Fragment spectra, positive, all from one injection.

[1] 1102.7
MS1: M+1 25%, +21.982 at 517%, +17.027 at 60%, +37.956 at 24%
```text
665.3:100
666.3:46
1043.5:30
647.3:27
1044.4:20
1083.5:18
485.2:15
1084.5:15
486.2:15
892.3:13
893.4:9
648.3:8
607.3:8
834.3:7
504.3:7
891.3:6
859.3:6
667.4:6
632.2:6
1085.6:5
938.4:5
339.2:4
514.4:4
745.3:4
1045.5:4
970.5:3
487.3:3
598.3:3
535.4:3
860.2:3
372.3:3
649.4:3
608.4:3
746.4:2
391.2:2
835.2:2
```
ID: Tentatively Aureobasidin A, CCC(C)C1NC(=O)C2CCCN2C(=O)C(Cc2ccccc2)N(C)C(=O)C(Cc2ccccc2)NC(=O)C(C(C)C)N(C)C(=O)C(C(C)CC)OC(=O)C(C(C)(C)O)N(C)C(=O)C(CC(C)C)NC(=O)C(C(C)C)N(C)C1=O or a related isomer (C60H92N8O11, [M+H]+). The selected precursor is its M+1 isotope peak. tR 38.6 min. Collision energy 35.

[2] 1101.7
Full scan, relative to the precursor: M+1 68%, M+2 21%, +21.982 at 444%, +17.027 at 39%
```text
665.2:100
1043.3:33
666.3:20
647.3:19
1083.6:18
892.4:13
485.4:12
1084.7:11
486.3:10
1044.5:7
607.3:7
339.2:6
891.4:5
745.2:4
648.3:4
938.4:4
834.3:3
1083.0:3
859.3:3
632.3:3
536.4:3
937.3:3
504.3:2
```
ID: Tentatively Aureobasidin A, CCC(C)C1NC(=O)C2CCCN2C(=O)C(Cc2ccccc2)N(C)C(=O)C(Cc2ccccc2)NC(=O)C(C(C)C)N(C)C(=O)C(C(C)CC)OC(=O)C(C(C)(C)O)N(C)C(=O)C(CC(C)C)NC(=O)C(C(C)C)N(C)C1=O or a related isomer (C60H92N8O11, [M+H]+). This scan alone may not settle the call. tR 38.7 min. Collision energy 35.
Chance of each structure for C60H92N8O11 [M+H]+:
52% Aureobasidin A, CCC(C)C1NC(=O)C2CCCN2C(=O)C(Cc2ccccc2)N(C)C(=O)C(Cc2ccccc2)NC(=O)C(C(C)C)N(C)C(=O)C(C(C)CC)OC(=O)C(C(C)(C)O)N(C)C(=O)C(CC(C)C)NC(=O)C(C(C)C)N(C)C1=O
4% CCC(C)C1OC(=O)C(C(C)(C)O)N(C)C(=O)C(CC(C)C)NC(=O)C(C(C)C)N(C)C(=O)C(CC(C)C)NC(=O)C2CCCN2C(=O)C(Cc2ccccc2)N(C)C(=O)C(Cc2ccccc2)NC(=O)C(C(C)C)N(C)C1=O
3% CCC(C)C1NC(=O)C2CCCN2C(=O)C(Cc2ccccc2)N(C)C(=O)C(Cc2ccccc2)NC(=O)C(C(C)C)N(C)C(=O)C(C(C)CC)OC(=O)C(C(C)CO)N(C)C(=O)C(CC(C)C)NC(=O)C(C(C)C)N(C)C1=O
41% something else

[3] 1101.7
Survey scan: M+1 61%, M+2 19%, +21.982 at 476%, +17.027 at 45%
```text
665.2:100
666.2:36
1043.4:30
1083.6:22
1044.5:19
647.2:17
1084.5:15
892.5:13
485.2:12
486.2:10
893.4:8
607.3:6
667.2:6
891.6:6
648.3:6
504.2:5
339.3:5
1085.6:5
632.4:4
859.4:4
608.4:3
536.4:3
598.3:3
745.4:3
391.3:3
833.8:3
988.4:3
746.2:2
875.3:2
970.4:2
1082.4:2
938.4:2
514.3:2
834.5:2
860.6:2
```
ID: Tentatively Aureobasidin A, CCC(C)C1NC(=O)C2CCCN2C(=O)C(Cc2ccccc2)N(C)C(=O)C(Cc2ccccc2)NC(=O)C(C(C)C)N(C)C(=O)C(C(C)CC)OC(=O)C(C(C)(C)O)N(C)C(=O)C(CC(C)C)NC(=O)C(C(C)C)N(C)C1=O or a related isomer (C60H92N8O11, [M+H]+). This scan alone may not settle the call. tR 39.1 min. Collision energy 35.
Chance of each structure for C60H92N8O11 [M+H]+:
52% Aureobasidin A, CCC(C)C1NC(=O)C2CCCN2C(=O)C(Cc2ccccc2)N(C)C(=O)C(Cc2ccccc2)NC(=O)C(C(C)C)N(C)C(=O)C(C(C)CC)OC(=O)C(C(C)(C)O)N(C)C(=O)C(CC(C)C)NC(=O)C(C(C)C)N(C)C1=O
4% CCC(C)C1OC(=O)C(C(C)(C)O)N(C)C(=O)C(CC(C)C)NC(=O)C(C(C)C)N(C)C(=O)C(CC(C)C)NC(=O)C2CCCN2C(=O)C(Cc2ccccc2)N(C)C(=O)C(Cc2ccccc2)NC(=O)C(C(C)C)N(C)C1=O
44% something else

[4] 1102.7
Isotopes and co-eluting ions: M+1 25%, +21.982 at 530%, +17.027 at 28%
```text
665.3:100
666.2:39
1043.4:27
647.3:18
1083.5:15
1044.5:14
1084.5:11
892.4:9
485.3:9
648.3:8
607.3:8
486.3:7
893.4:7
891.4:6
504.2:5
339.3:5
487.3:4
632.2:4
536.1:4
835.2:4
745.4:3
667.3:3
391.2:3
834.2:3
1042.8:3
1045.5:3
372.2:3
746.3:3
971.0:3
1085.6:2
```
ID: Tentatively Aureobasidin A, CCC(C)C1NC(=O)C2CCCN2C(=O)C(Cc2ccccc2)N(C)C(=O)C(Cc2ccccc2)NC(=O)C(C(C)C)N(C)C(=O)C(C(C)CC)OC(=O)C(C(C)(C)O)N(C)C(=O)C(CC(C)C)NC(=O)C(C(C)C)N(C)C1=O or a related isomer (C60H92N8O11, [M+H]+). The selected precursor is its M+1 isotope peak. tR 41.1 min. Collision energy 35.

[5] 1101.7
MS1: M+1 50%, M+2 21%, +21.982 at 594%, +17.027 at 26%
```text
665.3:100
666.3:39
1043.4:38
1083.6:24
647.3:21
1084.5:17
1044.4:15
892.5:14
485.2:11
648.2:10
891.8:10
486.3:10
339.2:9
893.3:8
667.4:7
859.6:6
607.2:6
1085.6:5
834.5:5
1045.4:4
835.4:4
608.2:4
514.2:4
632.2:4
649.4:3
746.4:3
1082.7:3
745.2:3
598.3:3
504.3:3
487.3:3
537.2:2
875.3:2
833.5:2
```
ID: Tentatively Aureobasidin A, CCC(C)C1NC(=O)C2CCCN2C(=O)C(Cc2ccccc2)N(C)C(=O)C(Cc2ccccc2)NC(=O)C(C(C)C)N(C)C(=O)C(C(C)CC)OC(=O)C(C(C)(C)O)N(C)C(=O)C(CC(C)C)NC(=O)C(C(C)C)N(C)C1=O or a related isomer (C60H92N8O11, [M+H]+). This scan alone may not settle the call. tR 41.5 min. Collision energy 35.
Chance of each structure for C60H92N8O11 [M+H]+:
52% Aureobasidin A, CCC(C)C1NC(=O)C2CCCN2C(=O)C(Cc2ccccc2)N(C)C(=O)C(Cc2ccccc2)NC(=O)C(C(C)C)N(C)C(=O)C(C(C)CC)OC(=O)C(C(C)(C)O)N(C)C(=O)C(CC(C)C)NC(=O)C(C(C)C)N(C)C1=O
7% CCC(C)C1OC(=O)C(C(C)(C)O)N(C)C(=O)C(CC(C)C)NC(=O)C(C(C)C)N(C)C(=O)C(CC(C)C)NC(=O)C2CCCN2C(=O)C(Cc2ccccc2)N(C)C(=O)C(Cc2ccccc2)NC(=O)C(C(C)C)N(C)C1=O
3% CCC(C)C1NC(=O)C2CCCN2C(=O)C(Cc2ccccc2)N(C)C(=O)C(Cc2ccccc2)NC(=O)C(C(C)C)N(C)C(=O)C(C(C)CC)OC(=O)C(C(C)CO)N(C)C(=O)C(CC(C)C)NC(=O)C(C(C)C)N(C)C1=O
38% something else

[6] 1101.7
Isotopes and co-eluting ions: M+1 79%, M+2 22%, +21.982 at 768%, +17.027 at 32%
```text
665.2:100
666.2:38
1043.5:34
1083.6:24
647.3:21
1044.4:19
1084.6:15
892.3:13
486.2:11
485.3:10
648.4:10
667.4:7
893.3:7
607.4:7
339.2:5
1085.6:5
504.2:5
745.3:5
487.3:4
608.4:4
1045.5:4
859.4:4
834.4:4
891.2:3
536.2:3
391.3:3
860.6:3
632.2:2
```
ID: Tentatively Aureobasidin A, CCC(C)C1NC(=O)C2CCCN2C(=O)C(Cc2ccccc2)N(C)C(=O)C(Cc2ccccc2)NC(=O)C(C(C)C)N(C)C(=O)C(C(C)CC)OC(=O)C(C(C)(C)O)N(C)C(=O)C(CC(C)C)NC(=O)C(C(C)C)N(C)C1=O or a related isomer (C60H92N8O11, [M+H]+). This scan alone may not settle the call. tR 43.0 min. Collision energy 35.
Chance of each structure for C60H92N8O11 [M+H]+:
52% Aureobasidin A, CCC(C)C1NC(=O)C2CCCN2C(=O)C(Cc2ccccc2)N(C)C(=O)C(Cc2ccccc2)NC(=O)C(C(C)C)N(C)C(=O)C(C(C)CC)OC(=O)C(C(C)(C)O)N(C)C(=O)C(CC(C)C)NC(=O)C(C(C)C)N(C)C1=O
4% CCC(C)C1OC(=O)C(C(C)(C)O)N(C)C(=O)C(CC(C)C)NC(=O)C(C(C)C)N(C)C(=O)C(CC(C)C)NC(=O)C2CCCN2C(=O)C(Cc2ccccc2)N(C)C(=O)C(Cc2ccccc2)NC(=O)C(C(C)C)N(C)C1=O
44% something else

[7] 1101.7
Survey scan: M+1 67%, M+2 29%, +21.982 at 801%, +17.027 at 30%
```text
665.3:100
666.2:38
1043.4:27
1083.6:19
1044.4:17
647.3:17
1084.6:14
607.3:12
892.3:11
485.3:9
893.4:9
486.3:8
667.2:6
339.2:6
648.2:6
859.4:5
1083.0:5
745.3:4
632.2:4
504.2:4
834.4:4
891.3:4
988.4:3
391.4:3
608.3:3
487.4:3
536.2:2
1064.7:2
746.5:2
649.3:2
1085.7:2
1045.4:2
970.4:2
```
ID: Tentatively Aureobasidin A, CCC(C)C1NC(=O)C2CCCN2C(=O)C(Cc2ccccc2)N(C)C(=O)C(Cc2ccccc2)NC(=O)C(C(C)C)N(C)C(=O)C(C(C)CC)OC(=O)C(C(C)(C)O)N(C)C(=O)C(CC(C)C)NC(=O)C(C(C)C)N(C)C1=O or a related isomer (C60H92N8O11, [M+H]+). This scan alone may not settle the call. tR 43.7 min. Collision energy 35.
Chance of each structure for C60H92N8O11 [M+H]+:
52% Aureobasidin A, CCC(C)C1NC(=O)C2CCCN2C(=O)C(Cc2ccccc2)N(C)C(=O)C(Cc2ccccc2)NC(=O)C(C(C)C)N(C)C(=O)C(C(C)CC)OC(=O)C(C(C)(C)O)N(C)C(=O)C(CC(C)C)NC(=O)C(C(C)C)N(C)C1=O
6% CCC(C)C1OC(=O)C(C(C)(C)O)N(C)C(=O)C(CC(C)C)NC(=O)C(C(C)C)N(C)C(=O)C(CC(C)C)NC(=O)C2CCCN2C(=O)C(Cc2ccccc2)N(C)C(=O)C(Cc2ccccc2)NC(=O)C(C(C)C)N(C)C1=O
4% CCC(C)C1N=C(O)C2CCCN2C(=O)C(C(O)c2ccccc2)N(C)C(=O)C(Cc2ccccc2)N=C(O)C(C(C)C)N(C)C(=O)C(C(C)CC)OC(=O)C(C(C)C)N(C)C(=O)C(CC(C)C)N=C(O)C(C(C)C)N(C)C1=O
38% something else

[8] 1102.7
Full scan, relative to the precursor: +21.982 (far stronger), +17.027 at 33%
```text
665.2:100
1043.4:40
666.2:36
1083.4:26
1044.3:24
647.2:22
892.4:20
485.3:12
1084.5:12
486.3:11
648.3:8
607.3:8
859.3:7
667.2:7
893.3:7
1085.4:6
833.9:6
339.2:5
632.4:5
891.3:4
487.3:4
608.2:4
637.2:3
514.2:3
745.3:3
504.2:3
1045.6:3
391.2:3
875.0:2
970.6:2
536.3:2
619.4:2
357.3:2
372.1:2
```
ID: Tentatively Aureobasidin A, CCC(C)C1NC(=O)C2CCCN2C(=O)C(Cc2ccccc2)N(C)C(=O)C(Cc2ccccc2)NC(=O)C(C(C)C)N(C)C(=O)C(C(C)CC)OC(=O)C(C(C)(C)O)N(C)C(=O)C(CC(C)C)NC(=O)C(C(C)C)N(C)C1=O or a related isomer (C60H92N8O11, [M+H]+). The selected precursor is its M+1 isotope peak. tR 44.2 min. Collision energy 35.

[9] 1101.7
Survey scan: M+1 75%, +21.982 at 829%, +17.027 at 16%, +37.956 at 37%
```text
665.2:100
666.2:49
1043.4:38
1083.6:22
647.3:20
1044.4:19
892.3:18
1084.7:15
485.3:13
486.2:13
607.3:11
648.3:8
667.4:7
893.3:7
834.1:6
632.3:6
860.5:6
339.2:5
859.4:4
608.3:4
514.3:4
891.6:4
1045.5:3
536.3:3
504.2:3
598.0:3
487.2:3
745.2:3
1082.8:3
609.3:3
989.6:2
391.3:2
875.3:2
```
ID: Tentatively Aureobasidin A, CCC(C)C1NC(=O)C2CCCN2C(=O)C(Cc2ccccc2)N(C)C(=O)C(Cc2ccccc2)NC(=O)C(C(C)C)N(C)C(=O)C(C(C)CC)OC(=O)C(C(C)(C)O)N(C)C(=O)C(CC(C)C)NC(=O)C(C(C)C)N(C)C1=O or a related isomer (C60H92N8O11, [M+H]+). This scan alone may not settle the call. tR 44.4 min. Collision energy 35.
Chance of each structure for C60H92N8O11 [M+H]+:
52% Aureobasidin A, CCC(C)C1NC(=O)C2CCCN2C(=O)C(Cc2ccccc2)N(C)C(=O)C(Cc2ccccc2)NC(=O)C(C(C)C)N(C)C(=O)C(C(C)CC)OC(=O)C(C(C)(C)O)N(C)C(=O)C(CC(C)C)NC(=O)C(C(C)C)N(C)C1=O
3% CCC(C)C1OC(=O)C(C(C)(C)O)N(C)C(=O)C(CC(C)C)NC(=O)C(C(C)C)N(C)C(=O)C(CC(C)C)NC(=O)C2CCCN2C(=O)C(Cc2ccccc2)N(C)C(=O)C(Cc2ccccc2)NC(=O)C(C(C)C)N(C)C1=O
45% something else

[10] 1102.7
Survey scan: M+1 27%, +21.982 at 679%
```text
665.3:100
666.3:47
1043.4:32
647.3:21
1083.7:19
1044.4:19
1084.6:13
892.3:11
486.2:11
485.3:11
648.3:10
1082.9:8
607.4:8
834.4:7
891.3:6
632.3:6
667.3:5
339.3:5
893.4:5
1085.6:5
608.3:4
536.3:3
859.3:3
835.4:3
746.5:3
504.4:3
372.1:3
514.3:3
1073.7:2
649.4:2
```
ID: Tentatively Aureobasidin A, CCC(C)C1NC(=O)C2CCCN2C(=O)C(Cc2ccccc2)N(C)C(=O)C(Cc2ccccc2)NC(=O)C(C(C)C)N(C)C(=O)C(C(C)CC)OC(=O)C(C(C)(C)O)N(C)C(=O)C(CC(C)C)NC(=O)C(C(C)C)N(C)C1=O or a related isomer (C60H92N8O11, [M+H]+). The selected precursor is its M+1 isotope peak. tR 44.5 min. Collision energy 35.

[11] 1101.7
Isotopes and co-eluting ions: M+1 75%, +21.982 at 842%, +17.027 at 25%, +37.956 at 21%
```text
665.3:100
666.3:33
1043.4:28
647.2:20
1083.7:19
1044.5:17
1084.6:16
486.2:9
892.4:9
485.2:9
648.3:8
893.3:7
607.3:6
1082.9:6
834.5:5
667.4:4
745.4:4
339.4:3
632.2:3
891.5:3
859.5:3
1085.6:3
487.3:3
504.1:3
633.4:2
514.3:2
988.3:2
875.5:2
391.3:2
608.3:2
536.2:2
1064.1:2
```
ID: Tentatively Aureobasidin A, CCC(C)C1NC(=O)C2CCCN2C(=O)C(Cc2ccccc2)N(C)C(=O)C(Cc2ccccc2)NC(=O)C(C(C)C)N(C)C(=O)C(C(C)CC)OC(=O)C(C(C)(C)O)N(C)C(=O)C(CC(C)C)NC(=O)C(C(C)C)N(C)C1=O or a related isomer (C60H92N8O11, [M+H]+). This scan alone may not settle the call. tR 45.1 min. Collision energy 35.
Chance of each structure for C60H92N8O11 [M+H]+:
52% Aureobasidin A, CCC(C)C1NC(=O)C2CCCN2C(=O)C(Cc2ccccc2)N(C)C(=O)C(Cc2ccccc2)NC(=O)C(C(C)C)N(C)C(=O)C(C(C)CC)OC(=O)C(C(C)(C)O)N(C)C(=O)C(CC(C)C)NC(=O)C(C(C)C)N(C)C1=O
48% something else

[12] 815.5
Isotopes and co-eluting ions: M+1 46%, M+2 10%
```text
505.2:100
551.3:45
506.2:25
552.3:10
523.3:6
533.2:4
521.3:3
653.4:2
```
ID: Tentative composition C43H68NaO13+. This spectrum alone may not be enough to confirm it. tR 45.3 min. Collision energy 35.

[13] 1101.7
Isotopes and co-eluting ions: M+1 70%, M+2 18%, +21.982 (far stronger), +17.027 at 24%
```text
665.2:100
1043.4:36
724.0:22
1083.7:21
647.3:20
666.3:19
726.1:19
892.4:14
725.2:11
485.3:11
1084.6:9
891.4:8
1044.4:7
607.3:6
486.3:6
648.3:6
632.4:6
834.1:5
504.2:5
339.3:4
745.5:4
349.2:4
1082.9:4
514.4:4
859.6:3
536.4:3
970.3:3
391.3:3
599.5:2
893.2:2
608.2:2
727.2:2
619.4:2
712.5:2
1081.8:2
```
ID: Tentatively Aureobasidin A, CCC(C)C1NC(=O)C2CCCN2C(=O)C(Cc2ccccc2)N(C)C(=O)C(Cc2ccccc2)NC(=O)C(C(C)C)N(C)C(=O)C(C(C)CC)OC(=O)C(C(C)(C)O)N(C)C(=O)C(CC(C)C)NC(=O)C(C(C)C)N(C)C1=O or a related isomer (C60H92N8O11, [M+H]+). This scan alone may not settle the call. tR 45.8 min. Collision energy 35.
Chance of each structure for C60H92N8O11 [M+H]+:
52% Aureobasidin A, CCC(C)C1NC(=O)C2CCCN2C(=O)C(Cc2ccccc2)N(C)C(=O)C(Cc2ccccc2)NC(=O)C(C(C)C)N(C)C(=O)C(C(C)CC)OC(=O)C(C(C)(C)O)N(C)C(=O)C(CC(C)C)NC(=O)C(C(C)C)N(C)C1=O
48% something else

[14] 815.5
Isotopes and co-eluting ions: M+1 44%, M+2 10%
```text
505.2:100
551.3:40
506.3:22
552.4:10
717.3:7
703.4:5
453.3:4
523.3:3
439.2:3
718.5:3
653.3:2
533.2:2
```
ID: Tentative composition C43H68NaO13+. This spectrum alone may not be enough to confirm it. tR 46.0 min. Collision energy 35.

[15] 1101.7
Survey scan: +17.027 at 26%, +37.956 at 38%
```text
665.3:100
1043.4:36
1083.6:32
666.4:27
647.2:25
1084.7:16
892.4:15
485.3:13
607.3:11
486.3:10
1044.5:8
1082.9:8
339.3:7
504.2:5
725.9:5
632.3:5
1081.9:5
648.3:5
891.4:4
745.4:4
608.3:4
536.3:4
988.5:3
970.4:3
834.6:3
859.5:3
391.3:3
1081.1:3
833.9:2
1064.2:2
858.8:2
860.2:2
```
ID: Tentatively Aureobasidin A, CCC(C)C1NC(=O)C2CCCN2C(=O)C(Cc2ccccc2)N(C)C(=O)C(Cc2ccccc2)NC(=O)C(C(C)C)N(C)C(=O)C(C(C)CC)OC(=O)C(C(C)(C)O)N(C)C(=O)C(CC(C)C)NC(=O)C(C(C)C)N(C)C1=O or a related isomer (C60H92N8O11, [M+H]+). This scan alone may not settle the call. tR 46.5 min. Collision energy 35.
Chance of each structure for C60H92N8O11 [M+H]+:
52% Aureobasidin A, CCC(C)C1NC(=O)C2CCCN2C(=O)C(Cc2ccccc2)N(C)C(=O)C(Cc2ccccc2)NC(=O)C(C(C)C)N(C)C(=O)C(C(C)CC)OC(=O)C(C(C)(C)O)N(C)C(=O)C(CC(C)C)NC(=O)C(C(C)C)N(C)C1=O
5% CCC(C)C1OC(=O)C(C(C)(C)O)N(C)C(=O)C(CC(C)C)NC(=O)C(C(C)C)N(C)C(=O)C(CC(C)C)NC(=O)C2CCCN2C(=O)C(Cc2ccccc2)N(C)C(=O)C(Cc2ccccc2)NC(=O)C(C(C)C)N(C)C1=O
43% something else

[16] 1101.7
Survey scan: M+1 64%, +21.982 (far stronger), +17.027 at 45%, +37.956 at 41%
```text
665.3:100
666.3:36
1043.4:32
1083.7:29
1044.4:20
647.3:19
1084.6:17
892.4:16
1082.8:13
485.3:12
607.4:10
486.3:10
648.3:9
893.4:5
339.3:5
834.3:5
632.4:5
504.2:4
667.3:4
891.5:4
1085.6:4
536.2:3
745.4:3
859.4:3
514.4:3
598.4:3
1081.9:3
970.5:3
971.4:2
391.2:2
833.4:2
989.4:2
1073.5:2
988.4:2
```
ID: Tentatively Aureobasidin A, CCC(C)C1NC(=O)C2CCCN2C(=O)C(Cc2ccccc2)N(C)C(=O)C(Cc2ccccc2)NC(=O)C(C(C)C)N(C)C(=O)C(C(C)CC)OC(=O)C(C(C)(C)O)N(C)C(=O)C(CC(C)C)NC(=O)C(C(C)C)N(C)C1=O or a related isomer (C60H92N8O11, [M+H]+). This scan alone may not settle the call. tR 51.4 min. Collision energy 35.
Chance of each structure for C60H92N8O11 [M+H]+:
52% Aureobasidin A, CCC(C)C1NC(=O)C2CCCN2C(=O)C(Cc2ccccc2)N(C)C(=O)C(Cc2ccccc2)NC(=O)C(C(C)C)N(C)C(=O)C(C(C)CC)OC(=O)C(C(C)(C)O)N(C)C(=O)C(CC(C)C)NC(=O)C(C(C)C)N(C)C1=O
48% something else

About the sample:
Listed for the study as a whole: Arabidopsis thaliana, blank sample
Acquired on: LTQ-FT (Thermo Fisher Scientific)
Sample: organism: Arabidopsis thaliana; genotype: wild-type; tissue: leaf; ecotype: Col-0
Title: Arabidopsis thaliana leaf metabolite analysis
